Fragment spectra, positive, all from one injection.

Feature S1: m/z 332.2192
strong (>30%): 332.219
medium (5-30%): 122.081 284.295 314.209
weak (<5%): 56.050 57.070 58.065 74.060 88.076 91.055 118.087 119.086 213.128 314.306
Ion formula probably C15H30N3O5+. This spectrum alone may not be enough to confirm it. Retention 18.7 min.

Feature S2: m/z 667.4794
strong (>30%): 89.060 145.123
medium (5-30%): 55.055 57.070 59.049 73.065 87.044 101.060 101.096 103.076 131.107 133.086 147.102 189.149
Fragments with one fitting formula: 89.060 C4H9O2+, 87.044 C4H7O2+, 59.049 C3H7O+, 57.070 C4H9+, 55.055 C4H7+. Often a marker: 89.060 (polyethylene glycol unit); isomers are possible. Candidate ion formulas, none certain: C38H67O9+ (score 0.36, explains 100%). Retention 19.7 min.

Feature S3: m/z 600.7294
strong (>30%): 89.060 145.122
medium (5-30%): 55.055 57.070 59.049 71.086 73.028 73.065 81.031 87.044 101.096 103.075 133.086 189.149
Fragments with one fitting formula: 89.060 C4H9O2+, 87.044 C4H7O2+, 73.028 C3H5O2+, 71.086 C5H11+, 59.049 C3H7O+, 57.070 C4H9+, 55.055 C4H7+. Often a marker: 89.060 (polyethylene glycol unit); isomers are possible. Retention 19.9 min.

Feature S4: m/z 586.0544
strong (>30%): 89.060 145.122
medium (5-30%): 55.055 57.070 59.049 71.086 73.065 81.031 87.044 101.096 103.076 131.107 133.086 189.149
Fragments with one fitting formula: 89.060 C4H9O2+, 87.044 C4H7O2+, 71.086 C5H11+, 59.049 C3H7O+, 57.070 C4H9+, 55.055 C4H7+. Often a marker: 89.060 (polyethylene glycol unit); isomers are possible. Retention 19.9 min.

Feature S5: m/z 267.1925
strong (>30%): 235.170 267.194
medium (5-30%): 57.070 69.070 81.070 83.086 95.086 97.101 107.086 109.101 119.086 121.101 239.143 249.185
Fragments with one fitting formula: 97.101 C7H13+, 83.086 C6H11+, 69.070 C5H9+, 57.070 C4H9+. Retention 18.8 min.

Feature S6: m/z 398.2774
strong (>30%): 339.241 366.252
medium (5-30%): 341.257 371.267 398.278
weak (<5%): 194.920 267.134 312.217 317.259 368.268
Mass differences fit CH4O to 366.252. Retention 19.7 min.

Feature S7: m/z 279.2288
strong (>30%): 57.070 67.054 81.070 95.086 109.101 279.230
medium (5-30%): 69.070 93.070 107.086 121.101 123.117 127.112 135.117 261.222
Fragments with one fitting formula: 69.070 C5H9+, 67.054 C5H7+, 57.070 C4H9+. Retention 19.5 min.

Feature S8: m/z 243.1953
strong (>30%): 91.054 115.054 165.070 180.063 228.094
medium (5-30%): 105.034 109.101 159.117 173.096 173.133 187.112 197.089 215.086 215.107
Fragments with one fitting formula: 109.101 C8H13+. Retention 18.5 min.

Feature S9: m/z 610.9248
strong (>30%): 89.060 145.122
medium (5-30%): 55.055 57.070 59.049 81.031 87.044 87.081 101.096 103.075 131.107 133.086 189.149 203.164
Fragments with one fitting formula: 89.060 C4H9O2+, 87.044 C4H7O2+, 59.049 C3H7O+, 57.070 C4H9+, 55.055 C4H7+. Often a marker: 89.060 (polyethylene glycol unit); isomers are possible. Retention 20.0 min.

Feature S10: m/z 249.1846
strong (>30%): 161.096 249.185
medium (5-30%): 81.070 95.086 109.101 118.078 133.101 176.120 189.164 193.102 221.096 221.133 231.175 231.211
C16H25O2+; most likely C16H24O2 as [M+H]+. No structure assigned. Retention 19.1 min.
Fragment ions: 249.185 C16H25O2+ (precursor) | 231.175 C16H23O+ | 189.164 C14H21+ | 161.096 C11H13O+ | 133.101 C10H13+ | 109.101 C8H13+ | 95.086 C7H11+ | 81.070 C6H9+

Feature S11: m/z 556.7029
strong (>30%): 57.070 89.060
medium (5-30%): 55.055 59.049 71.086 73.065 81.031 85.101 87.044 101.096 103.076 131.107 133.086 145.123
Fragments with one fitting formula: 89.060 C4H9O2+, 87.044 C4H7O2+, 85.101 C6H13+, 71.086 C5H11+, 59.049 C3H7O+, 57.070 C4H9+, 55.055 C4H7+. Often a marker: 89.060 (polyethylene glycol unit); isomers are possible. Retention 20.0 min.

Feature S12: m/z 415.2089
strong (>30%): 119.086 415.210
C22H32NaO6+; most likely C22H32O6 as [M+Na]+. No structure assigned. A better scan would help confirm this. Retention 18.7 min.
Possible structures for C22H32O6 [M+Na]+ (probability): Epoxyphomalin C, C=C1C(O)C(O)C2(CC3C(C)=CCC4C(C)(C(=O)O)CCCC34C)OC2C1O 18% | 11-Hydroperoxy-H4-neuroprostane, CCC=CCC=CCC=CCC(C=CC1C2CC(OO2)C1CCC(=O)O)OO 10% | 10-hydroperoxy-h4-neuroprostane, CCC=CCC1C2CC(OO2)C1C=CC(CC=CCC=CCCC(=O)O)OO 10% | CCC=CCC=CCC=CC=CC1CC(C(CC=CCCC(=O)O)OO)OO1 7% | CCC=CCC=CCC(C=CC1C2CC(OO2)C1CC=CCCC(=O)O)OO 3% | something else 52%
Fragment ions: 415.210 C22H32NaO6+ (precursor) | 119.086 C9H11+

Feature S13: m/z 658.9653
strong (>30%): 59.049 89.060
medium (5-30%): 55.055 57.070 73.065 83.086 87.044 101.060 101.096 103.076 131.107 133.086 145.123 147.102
Fragments with one fitting formula: 89.060 C4H9O2+, 87.044 C4H7O2+, 83.086 C6H11+, 59.049 C3H7O+, 57.070 C4H9+, 55.055 C4H7+. Often a marker: 89.060 (polyethylene glycol unit); isomers are possible. Retention 19.7 min.

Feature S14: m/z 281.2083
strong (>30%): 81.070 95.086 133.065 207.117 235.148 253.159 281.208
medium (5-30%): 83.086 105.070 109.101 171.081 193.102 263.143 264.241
Fragments with one fitting formula: 83.086 C6H11+, 81.070 C6H9+. Retention 19.2 min.

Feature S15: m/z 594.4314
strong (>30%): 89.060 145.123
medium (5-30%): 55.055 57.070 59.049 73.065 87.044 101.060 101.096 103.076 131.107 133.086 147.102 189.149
Fragments with one fitting formula: 89.060 C4H9O2+, 87.044 C4H7O2+, 59.049 C3H7O+, 57.070 C4H9+, 55.055 C4H7+. Often a marker: 89.060 (polyethylene glycol unit); isomers are possible. Retention 19.6 min.

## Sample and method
Instrument: Q Exactive HF
This injection: setting: river, Luxembourg monitoring; extract: solid-phase extraction (HLB disk), acetonitrile/water 10:90; material: river surface water; method: LC-HRMS Q Exactive HF, positive mode
Project: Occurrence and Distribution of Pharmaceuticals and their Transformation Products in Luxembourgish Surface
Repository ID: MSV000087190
